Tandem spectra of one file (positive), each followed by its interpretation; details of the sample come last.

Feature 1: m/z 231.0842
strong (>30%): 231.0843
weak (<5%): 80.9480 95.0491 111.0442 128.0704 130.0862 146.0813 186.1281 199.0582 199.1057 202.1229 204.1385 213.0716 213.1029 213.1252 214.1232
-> Mass differences fit CH4O to 199.0582. Tentative composition C8H16NaO6+. This scan alone may not settle the call. Eluted at 40 s.

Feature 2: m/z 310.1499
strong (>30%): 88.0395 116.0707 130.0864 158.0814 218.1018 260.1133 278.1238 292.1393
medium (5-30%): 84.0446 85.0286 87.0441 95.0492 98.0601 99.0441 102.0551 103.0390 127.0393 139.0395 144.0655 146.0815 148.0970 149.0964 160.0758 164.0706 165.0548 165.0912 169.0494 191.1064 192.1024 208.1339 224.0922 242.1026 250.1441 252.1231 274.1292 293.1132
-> Mass differences fit H2O to 292.1393, CH4O to 278.1238, C6H10O5 to 148.0970, C6H12O6 to 130.0864. C12H24NO8+; most likely C12H23NO8 as [M+H]+. No structure assigned. This scan alone may not settle the call. Eluted at 46 s.

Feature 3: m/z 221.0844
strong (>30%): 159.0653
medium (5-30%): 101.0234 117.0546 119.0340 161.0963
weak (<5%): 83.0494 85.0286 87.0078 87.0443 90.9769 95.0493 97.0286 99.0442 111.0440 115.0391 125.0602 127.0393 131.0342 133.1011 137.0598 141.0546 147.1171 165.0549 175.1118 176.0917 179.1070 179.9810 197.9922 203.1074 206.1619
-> Tentative composition C9H17O4S+. Eluted at 51 s.
Ranked candidates for C9H17O4S [M]+: 0.10 COC(=O)CC(=O)OCCC[S+](C)C (in silico); 0.03 C[S+](C)CCCOC(=O)CCC(=O)O (in silico); 0.87 not listed

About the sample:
Source given for the study: Ocean Environmental Samples
MS platform: Q Exactive
Sample metadata: method: Q Exactive LC-MS
Dataset: 220420 PlumesBlooms EnvMetabOrbi
